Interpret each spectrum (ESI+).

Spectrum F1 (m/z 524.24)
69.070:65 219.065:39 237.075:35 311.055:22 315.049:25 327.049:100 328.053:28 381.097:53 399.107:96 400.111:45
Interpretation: Low-mass fragments fit 69.070 C5H9+. Observed at 5.7 min.

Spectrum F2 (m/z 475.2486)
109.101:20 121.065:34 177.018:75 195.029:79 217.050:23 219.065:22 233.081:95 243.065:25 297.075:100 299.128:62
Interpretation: Low-mass fragments fit 121.065 C8H9O+, 109.101 C8H13+. Observed at 5.7 min.

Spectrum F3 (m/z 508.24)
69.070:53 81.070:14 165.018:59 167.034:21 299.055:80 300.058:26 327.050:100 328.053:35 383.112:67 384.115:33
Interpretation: Low-mass fragments fit 165.018 C8H5O4+, 81.070 C6H9+, 69.070 C5H9+. Observed at 5.6 min.

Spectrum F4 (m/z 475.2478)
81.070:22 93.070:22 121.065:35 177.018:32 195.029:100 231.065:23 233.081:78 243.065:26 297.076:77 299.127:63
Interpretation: Low-mass fragments fit 121.065 C8H9O+, 93.070 C7H9+, 81.070 C6H9+. Observed at 5.6 min.

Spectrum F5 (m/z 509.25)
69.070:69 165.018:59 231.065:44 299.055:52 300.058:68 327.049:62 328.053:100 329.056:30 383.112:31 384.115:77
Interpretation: Low-mass fragments fit 165.018 C8H5O4+, 69.070 C5H9+. Observed at 5.6 min.

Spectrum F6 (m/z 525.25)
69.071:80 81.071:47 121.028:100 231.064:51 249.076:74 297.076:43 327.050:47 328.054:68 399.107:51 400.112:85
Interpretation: Low-mass fragments fit 69.071 C5H9+. Observed at 5.7 min.

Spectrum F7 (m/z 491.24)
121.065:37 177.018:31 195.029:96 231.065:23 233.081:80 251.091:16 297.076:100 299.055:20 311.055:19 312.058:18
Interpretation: Low-mass fragments fit 121.065 C8H9O+. Observed at 5.7 min.

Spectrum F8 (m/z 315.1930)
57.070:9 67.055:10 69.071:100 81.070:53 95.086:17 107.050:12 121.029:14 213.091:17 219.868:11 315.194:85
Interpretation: Low-mass fragments fit 107.050 C7H7O+, 95.086 C7H11+, 81.070 C6H9+, 67.055 C5H7+, 57.070 C4H9+. Observed at 5.5 min.

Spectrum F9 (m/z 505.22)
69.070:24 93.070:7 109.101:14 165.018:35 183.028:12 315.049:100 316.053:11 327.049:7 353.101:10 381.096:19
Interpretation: Low-mass fragments fit 165.018 C8H5O4+, 109.101 C8H13+, 93.070 C7H9+, 69.070 C5H9+. Observed at 5.6 min.

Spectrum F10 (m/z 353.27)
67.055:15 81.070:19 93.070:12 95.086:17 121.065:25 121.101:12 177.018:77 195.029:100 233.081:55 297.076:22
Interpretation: Low-mass fragments fit 121.065 C8H9O+, 95.086 C7H11+, 93.070 C7H9+, 81.070 C6H9+, 67.055 C5H7+. Observed at 5.7 min.

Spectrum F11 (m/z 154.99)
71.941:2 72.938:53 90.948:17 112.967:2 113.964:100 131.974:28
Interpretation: Reads as inorganic or metal-containing ion. Observed at 5.6 min.

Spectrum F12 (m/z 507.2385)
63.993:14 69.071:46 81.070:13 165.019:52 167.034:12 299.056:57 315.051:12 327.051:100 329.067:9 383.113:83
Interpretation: Low-mass fragments fit 81.070 C6H9+. Observed at 5.6 min.

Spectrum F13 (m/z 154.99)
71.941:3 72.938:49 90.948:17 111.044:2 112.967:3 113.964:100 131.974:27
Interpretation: Reads as inorganic or metal-containing ion. Observed at 5.7 min.

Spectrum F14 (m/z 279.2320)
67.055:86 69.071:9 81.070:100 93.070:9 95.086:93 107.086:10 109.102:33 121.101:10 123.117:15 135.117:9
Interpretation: Low-mass fragments fit 135.117 C10H15+, 123.117 C9H15+, 109.102 C8H13+, 107.086 C8H11+, 95.086 C7H11+, 93.070 C7H9+, 81.070 C6H9+. Observed at 5.7 min.

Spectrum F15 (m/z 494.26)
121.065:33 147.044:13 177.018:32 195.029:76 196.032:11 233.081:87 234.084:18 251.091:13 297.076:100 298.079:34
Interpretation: Likely formula C30H36O6 ([M+H]+, ion C30H37O6+). The selected precursor is its M+1 isotope peak. Observed at 5.7 min.

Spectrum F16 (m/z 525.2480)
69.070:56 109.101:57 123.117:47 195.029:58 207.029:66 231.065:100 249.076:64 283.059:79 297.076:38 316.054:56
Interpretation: Low-mass fragments fit 123.117 C9H15+, 109.101 C8H13+, 69.070 C5H9+. Observed at 5.6 min.

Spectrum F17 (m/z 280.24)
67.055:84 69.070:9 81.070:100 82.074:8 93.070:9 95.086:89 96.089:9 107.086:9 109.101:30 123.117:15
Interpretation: Low-mass fragments fit 123.117 C9H15+, 109.101 C8H13+, 107.086 C8H11+, 95.086 C7H11+, 93.070 C7H9+, 81.070 C6H9+, 69.070 C5H9+, 67.055 C5H7+. Observed at 5.7 min.

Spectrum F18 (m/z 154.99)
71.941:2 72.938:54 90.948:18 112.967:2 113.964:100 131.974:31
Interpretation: Reads as inorganic or metal-containing ion. Observed at 5.6 min.

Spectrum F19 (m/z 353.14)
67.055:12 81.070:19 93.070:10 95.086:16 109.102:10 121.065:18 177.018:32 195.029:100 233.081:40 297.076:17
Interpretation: Low-mass fragments fit 121.065 C8H9O+, 109.102 C8H13+, 95.086 C7H11+, 93.070 C7H9+, 81.070 C6H9+. Observed at 5.6 min.

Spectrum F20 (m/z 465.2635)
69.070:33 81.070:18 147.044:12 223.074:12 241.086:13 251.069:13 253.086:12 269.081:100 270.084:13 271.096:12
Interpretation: Low-mass fragments fit 81.070 C6H9+, 69.070 C5H9+. Observed at 5.7 min.

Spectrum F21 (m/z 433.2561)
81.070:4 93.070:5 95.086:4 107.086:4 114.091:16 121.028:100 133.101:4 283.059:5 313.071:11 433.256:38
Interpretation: Low-mass fragments fit 114.091 C6H12NO+, 93.070 C7H9+. Observed at 5.5 min.

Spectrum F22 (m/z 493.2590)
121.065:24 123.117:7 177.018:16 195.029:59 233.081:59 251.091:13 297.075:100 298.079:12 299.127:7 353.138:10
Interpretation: Low-mass fragments fit 123.117 C9H15+, 121.065 C8H9O+. Observed at 5.6 min.

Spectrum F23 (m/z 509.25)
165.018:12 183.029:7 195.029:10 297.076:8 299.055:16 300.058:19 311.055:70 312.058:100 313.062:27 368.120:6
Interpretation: Low-mass fragments fit 165.018 C8H5O4+. Observed at 5.7 min.

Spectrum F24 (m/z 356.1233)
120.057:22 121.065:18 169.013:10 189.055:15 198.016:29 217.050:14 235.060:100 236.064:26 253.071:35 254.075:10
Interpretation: Low-mass fragments fit 121.065 C8H9O+. Observed at 5.7 min.

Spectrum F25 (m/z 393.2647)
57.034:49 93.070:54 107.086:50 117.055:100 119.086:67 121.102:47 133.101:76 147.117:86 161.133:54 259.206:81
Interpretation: Low-mass fragments fit 161.133 C12H17+, 147.117 C11H15+, 133.101 C10H13+, 119.086 C9H11+, 117.055 C5H9O3+, 107.086 C8H11+, 93.070 C7H9+. Observed at 5.6 min.

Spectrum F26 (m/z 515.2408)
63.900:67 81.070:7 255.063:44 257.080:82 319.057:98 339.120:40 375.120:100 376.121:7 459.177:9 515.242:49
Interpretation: Low-mass fragments fit 81.070 C6H9+. Observed at 5.7 min.

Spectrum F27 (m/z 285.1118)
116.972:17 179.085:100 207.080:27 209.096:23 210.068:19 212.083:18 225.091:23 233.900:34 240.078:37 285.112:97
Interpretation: Not annotated. Observed at 5.6 min.

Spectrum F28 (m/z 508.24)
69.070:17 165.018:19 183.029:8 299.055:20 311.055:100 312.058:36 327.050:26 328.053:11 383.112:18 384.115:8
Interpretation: Low-mass fragments fit 165.018 C8H5O4+, 69.070 C5H9+. Observed at 5.7 min.

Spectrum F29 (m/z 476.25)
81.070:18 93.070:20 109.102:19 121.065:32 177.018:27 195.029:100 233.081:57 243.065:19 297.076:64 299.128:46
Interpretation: Tentative composition C30H35O5+. The selected precursor is its M+1 isotope peak. Observed at 5.6 min.

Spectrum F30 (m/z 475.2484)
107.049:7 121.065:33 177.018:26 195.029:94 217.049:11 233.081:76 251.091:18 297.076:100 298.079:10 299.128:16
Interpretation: Low-mass fragments fit 121.065 C8H9O+, 107.049 C7H7O+. Observed at 5.7 min.

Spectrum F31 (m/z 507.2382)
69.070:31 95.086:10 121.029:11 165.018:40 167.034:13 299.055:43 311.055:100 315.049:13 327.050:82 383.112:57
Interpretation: Low-mass fragments fit 95.086 C7H11+, 69.070 C5H9+. Observed at 5.6 min.

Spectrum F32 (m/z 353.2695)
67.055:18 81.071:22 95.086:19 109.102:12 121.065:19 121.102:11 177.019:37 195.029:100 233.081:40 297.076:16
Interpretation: Low-mass fragments fit 121.065 C8H9O+, 109.102 C8H13+, 95.086 C7H11+, 81.071 C6H9+. Observed at 5.6 min.

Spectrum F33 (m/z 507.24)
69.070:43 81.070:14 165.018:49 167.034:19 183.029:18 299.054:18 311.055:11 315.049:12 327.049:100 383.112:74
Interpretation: Low-mass fragments fit 165.018 C8H5O4+, 81.070 C6H9+, 69.070 C5H9+. Observed at 5.5 min.

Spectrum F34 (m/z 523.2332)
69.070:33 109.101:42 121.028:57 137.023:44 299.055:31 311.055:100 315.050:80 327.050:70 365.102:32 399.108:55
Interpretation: Low-mass fragments fit 109.101 C8H13+, 69.070 C5H9+. Observed at 5.7 min.

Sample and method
Organism or sample type: Euphorbiaceae
MS platform: Q-Exactive Plus
Preparation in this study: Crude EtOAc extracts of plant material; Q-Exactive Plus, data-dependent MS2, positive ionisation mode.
Method: Q-Exactive Plus, ddMS2, positive mode
Material: plant crude extract
Setting: New Caledonia
Extract: ethyl acetate
Data set: New Caledonian Euphorbiaceae part1
Keywords: euphorbiaceae, new-caledonia
Repository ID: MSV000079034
